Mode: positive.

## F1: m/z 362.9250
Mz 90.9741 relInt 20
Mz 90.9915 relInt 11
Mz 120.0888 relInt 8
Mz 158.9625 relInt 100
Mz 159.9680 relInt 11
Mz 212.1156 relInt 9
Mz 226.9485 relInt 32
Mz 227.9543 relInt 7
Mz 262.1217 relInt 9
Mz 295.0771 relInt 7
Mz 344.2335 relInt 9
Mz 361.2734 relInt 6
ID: Reads as inorganic or metal-containing ion. Confidence 0.80. Retention 642 s.

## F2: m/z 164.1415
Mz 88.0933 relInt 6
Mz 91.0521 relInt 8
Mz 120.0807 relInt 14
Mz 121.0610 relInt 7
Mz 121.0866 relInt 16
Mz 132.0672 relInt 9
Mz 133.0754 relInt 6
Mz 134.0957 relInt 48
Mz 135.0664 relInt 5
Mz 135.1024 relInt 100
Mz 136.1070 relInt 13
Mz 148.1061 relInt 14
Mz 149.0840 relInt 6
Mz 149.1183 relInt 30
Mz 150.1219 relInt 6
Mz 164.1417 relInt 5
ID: Ion C11H18N+, likely [M+H]+ of C11H17N; structure open. Confidence 0.89. Retention 644 s.
Peak assignments: m/z 91.0521 C7H7+ | m/z 120.0807 C8H10N+ | m/z 134.0957 C9H12N+ | m/z 164.1417 C11H18N+ (precursor)

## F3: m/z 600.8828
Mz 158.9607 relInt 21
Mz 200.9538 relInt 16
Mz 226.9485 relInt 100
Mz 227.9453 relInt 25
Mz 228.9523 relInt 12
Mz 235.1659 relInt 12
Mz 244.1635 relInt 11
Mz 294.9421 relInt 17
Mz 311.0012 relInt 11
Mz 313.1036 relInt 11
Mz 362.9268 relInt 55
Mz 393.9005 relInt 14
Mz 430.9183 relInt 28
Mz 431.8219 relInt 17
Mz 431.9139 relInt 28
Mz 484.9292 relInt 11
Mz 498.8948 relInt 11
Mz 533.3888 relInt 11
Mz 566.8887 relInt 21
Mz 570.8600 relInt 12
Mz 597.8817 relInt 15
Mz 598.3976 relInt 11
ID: Reads as inorganic or metal-containing ion. This scan alone may not settle the call. Confidence 0.75. Retention 651 s.

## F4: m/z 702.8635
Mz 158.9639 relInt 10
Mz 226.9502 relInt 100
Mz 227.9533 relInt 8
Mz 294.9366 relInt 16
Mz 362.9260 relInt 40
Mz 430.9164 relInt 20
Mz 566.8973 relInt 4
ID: Reads as salt cluster ion (C7H14O21P2Na9+). Confidence 0.82. Retention 654 s.

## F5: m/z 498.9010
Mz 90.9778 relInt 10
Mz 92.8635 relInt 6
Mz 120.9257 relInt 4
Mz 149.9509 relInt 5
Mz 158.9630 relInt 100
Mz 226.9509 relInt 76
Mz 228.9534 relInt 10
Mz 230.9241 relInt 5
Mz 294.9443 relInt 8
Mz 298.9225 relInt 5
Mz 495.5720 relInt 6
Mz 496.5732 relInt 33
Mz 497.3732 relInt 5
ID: Reads as inorganic or metal-containing ion. Confidence 0.80. Retention 661 s.

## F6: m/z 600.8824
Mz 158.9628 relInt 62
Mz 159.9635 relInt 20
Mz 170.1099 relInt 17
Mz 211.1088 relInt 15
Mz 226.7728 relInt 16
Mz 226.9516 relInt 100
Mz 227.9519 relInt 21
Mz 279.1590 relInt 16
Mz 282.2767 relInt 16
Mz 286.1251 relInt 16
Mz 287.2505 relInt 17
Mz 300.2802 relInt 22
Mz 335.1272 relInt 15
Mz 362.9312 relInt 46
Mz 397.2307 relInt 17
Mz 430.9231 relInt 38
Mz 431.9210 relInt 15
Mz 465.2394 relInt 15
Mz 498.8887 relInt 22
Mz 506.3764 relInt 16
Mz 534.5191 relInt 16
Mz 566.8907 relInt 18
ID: Reads as inorganic or metal-containing ion. This scan alone may not settle the call. Confidence 0.78. Retention 663 s.

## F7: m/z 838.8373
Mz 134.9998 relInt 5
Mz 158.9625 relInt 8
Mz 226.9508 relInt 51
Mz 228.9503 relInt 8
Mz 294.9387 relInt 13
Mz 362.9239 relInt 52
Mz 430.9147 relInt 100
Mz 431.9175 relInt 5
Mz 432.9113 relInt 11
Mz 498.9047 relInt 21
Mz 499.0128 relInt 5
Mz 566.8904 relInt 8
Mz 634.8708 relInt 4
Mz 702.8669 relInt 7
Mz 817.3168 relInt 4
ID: Reads as salt cluster ion (C12H8O20F6Na11+). Confidence 0.92. Retention 663 s.

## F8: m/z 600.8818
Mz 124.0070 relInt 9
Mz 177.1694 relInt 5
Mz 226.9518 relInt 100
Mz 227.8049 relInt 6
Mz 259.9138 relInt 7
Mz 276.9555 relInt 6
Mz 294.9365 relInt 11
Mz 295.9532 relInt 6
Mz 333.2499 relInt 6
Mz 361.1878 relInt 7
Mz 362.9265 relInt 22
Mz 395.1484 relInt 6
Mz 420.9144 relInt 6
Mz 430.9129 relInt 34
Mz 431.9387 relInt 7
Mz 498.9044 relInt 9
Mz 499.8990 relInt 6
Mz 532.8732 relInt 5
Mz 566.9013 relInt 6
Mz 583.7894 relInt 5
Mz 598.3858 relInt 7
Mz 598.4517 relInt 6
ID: Reads as inorganic or metal-containing ion. This scan alone may not settle the call. Confidence 0.77. Retention 665 s.

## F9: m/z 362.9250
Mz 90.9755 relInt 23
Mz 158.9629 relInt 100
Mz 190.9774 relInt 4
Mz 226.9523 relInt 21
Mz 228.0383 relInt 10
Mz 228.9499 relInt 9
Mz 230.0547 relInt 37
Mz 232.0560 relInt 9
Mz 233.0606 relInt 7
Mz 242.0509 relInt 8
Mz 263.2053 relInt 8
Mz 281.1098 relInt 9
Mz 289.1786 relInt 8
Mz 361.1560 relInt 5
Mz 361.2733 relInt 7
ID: Reads as inorganic or metal-containing ion. Confidence 0.80. Retention 677 s.

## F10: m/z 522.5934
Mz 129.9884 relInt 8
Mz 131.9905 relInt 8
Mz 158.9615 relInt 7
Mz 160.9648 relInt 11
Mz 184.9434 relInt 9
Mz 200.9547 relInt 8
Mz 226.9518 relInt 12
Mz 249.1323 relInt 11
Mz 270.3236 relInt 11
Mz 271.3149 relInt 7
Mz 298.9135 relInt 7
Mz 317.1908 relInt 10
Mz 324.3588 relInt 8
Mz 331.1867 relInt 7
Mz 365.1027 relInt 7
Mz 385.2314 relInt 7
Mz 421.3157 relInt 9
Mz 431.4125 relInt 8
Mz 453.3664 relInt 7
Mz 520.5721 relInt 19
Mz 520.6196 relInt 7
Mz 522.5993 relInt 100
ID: Tentative composition C36H76N+. This scan alone may not settle the call. Retention 697 s.

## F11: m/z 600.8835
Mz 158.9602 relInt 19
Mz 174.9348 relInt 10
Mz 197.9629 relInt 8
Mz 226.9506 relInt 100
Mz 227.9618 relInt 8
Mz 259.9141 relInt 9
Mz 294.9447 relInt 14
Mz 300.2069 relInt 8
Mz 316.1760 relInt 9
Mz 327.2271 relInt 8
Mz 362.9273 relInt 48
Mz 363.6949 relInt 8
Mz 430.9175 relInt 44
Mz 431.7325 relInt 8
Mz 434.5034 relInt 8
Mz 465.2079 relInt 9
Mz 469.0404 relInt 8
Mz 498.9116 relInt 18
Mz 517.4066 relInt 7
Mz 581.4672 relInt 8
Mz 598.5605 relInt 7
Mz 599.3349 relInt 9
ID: Reads as inorganic or metal-containing ion. This scan alone may not settle the call. Confidence 0.77. Retention 699 s.

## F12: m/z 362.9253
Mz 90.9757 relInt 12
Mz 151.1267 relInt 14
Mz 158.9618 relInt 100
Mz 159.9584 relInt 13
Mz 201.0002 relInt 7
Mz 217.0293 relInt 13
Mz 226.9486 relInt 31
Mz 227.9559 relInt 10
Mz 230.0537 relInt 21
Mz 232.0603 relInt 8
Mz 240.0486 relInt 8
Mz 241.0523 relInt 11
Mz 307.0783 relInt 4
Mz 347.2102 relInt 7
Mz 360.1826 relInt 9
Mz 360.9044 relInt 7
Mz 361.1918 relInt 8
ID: Reads as inorganic or metal-containing ion. Confidence 0.80. Retention 706 s.

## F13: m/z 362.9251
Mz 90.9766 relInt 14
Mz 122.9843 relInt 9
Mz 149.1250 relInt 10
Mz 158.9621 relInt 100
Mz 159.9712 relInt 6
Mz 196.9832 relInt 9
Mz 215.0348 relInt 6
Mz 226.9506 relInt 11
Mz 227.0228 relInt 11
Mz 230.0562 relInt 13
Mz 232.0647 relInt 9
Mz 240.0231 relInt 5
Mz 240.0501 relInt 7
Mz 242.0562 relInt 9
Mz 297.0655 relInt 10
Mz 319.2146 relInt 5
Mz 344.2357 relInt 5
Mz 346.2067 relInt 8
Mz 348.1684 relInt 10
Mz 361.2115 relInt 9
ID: Reads as inorganic or metal-containing ion. This scan alone may not settle the call. Confidence 0.75. Retention 708 s.

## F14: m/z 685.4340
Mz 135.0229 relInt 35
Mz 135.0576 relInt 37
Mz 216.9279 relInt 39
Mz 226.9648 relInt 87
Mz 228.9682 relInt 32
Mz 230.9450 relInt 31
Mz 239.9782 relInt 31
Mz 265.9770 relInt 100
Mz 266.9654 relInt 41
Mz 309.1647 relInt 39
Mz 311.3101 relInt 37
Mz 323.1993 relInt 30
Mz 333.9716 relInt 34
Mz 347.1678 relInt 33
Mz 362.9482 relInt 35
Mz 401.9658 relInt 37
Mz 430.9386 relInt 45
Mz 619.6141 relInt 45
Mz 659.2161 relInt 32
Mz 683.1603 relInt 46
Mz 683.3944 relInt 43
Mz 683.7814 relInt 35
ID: The ion is C42H63NaO4P+. Another ion of the same compound would help confirm this. Retention 711 s.

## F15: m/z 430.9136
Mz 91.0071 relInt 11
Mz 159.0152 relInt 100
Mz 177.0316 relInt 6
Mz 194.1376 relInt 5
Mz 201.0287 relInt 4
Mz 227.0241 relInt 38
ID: Reads as salt cluster ion (C6H6O12Na7+). This scan alone may not settle the call. Confidence 0.82. Retention 719 s.

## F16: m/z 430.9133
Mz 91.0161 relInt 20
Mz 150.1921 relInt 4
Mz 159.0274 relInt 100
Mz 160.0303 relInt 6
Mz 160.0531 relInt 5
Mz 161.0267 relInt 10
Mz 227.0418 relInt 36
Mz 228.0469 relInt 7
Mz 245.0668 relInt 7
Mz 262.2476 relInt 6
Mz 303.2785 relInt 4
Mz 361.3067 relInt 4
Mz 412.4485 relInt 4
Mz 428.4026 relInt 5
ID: Reads as inorganic or metal-containing ion. This scan alone may not settle the call. Confidence 0.68. Retention 721 s.

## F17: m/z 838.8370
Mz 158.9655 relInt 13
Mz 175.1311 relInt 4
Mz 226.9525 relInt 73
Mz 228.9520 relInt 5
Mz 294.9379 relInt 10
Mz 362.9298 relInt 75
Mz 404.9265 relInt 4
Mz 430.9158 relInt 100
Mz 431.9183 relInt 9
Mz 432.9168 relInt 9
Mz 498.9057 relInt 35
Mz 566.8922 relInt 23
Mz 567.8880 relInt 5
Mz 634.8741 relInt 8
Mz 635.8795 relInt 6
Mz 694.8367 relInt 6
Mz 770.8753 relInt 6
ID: Reads as salt cluster ion (C12H12O24Na13+). Confidence 0.71. Retention 726 s.

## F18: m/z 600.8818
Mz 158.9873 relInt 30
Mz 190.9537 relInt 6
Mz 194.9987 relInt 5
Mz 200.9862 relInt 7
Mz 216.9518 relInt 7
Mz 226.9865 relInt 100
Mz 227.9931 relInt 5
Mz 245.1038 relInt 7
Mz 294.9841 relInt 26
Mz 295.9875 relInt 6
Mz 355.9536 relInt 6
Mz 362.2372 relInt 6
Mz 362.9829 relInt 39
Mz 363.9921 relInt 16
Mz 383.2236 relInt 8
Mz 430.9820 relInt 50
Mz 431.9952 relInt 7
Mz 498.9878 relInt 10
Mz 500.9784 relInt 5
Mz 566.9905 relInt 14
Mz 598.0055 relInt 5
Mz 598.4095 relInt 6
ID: Reads as inorganic or metal-containing ion. This scan alone may not settle the call. Confidence 0.75. Retention 733 s.

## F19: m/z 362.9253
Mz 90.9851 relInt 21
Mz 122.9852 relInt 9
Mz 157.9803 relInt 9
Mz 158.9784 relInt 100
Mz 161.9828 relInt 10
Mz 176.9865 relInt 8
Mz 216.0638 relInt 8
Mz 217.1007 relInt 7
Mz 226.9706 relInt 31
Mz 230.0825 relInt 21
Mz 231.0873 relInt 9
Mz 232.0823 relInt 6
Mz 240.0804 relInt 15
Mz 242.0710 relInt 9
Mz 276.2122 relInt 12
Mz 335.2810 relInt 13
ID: Reads as inorganic or metal-containing ion. This scan alone may not settle the call. Confidence 0.69. Retention 740 s.

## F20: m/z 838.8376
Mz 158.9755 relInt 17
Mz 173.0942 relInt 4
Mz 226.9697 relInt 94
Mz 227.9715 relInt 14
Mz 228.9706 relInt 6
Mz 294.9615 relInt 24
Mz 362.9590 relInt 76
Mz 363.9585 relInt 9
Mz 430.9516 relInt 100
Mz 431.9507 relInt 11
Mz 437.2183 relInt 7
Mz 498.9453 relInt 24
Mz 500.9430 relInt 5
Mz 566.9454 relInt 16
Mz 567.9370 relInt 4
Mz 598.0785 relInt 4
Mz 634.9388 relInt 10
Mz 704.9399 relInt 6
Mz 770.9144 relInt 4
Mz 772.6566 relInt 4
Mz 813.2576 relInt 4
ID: Reads as salt cluster ion (C12H12O24Na13+). This scan alone may not settle the call. Confidence 0.67. Retention 759 s.

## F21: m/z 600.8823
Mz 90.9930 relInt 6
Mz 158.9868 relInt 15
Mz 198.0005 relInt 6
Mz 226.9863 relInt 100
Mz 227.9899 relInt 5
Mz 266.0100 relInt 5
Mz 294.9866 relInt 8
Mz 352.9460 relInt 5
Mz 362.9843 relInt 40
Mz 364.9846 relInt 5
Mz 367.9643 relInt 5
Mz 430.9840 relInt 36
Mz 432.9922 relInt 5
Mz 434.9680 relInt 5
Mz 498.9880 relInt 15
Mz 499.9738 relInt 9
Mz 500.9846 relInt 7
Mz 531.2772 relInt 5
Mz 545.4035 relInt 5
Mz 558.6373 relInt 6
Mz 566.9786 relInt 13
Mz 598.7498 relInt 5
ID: Reads as inorganic or metal-containing ion. This scan alone may not settle the call. Confidence 0.73. Retention 763 s.

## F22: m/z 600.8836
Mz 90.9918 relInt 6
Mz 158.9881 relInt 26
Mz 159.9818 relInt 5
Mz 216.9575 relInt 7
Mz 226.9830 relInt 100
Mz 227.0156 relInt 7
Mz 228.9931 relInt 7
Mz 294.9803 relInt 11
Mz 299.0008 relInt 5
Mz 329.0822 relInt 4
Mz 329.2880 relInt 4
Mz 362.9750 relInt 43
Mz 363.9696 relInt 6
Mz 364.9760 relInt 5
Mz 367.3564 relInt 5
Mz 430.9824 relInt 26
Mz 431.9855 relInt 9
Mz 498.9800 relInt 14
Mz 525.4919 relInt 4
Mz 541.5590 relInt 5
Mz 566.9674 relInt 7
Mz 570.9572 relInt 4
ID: Reads as inorganic or metal-containing ion. This scan alone may not settle the call. Confidence 0.74. Retention 766 s.

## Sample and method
Species named by the depositors: Scleractinia
Mass spectrometer: maXis
Preparation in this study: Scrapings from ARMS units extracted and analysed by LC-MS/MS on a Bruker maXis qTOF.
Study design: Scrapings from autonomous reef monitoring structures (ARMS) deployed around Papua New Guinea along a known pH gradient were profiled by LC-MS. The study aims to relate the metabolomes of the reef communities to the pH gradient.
Method: maXis qTOF LC-MS
Material: ARMS unit scrapings
Setting: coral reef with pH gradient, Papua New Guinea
Dataset: Papua New Guinea pH gradient ARMS
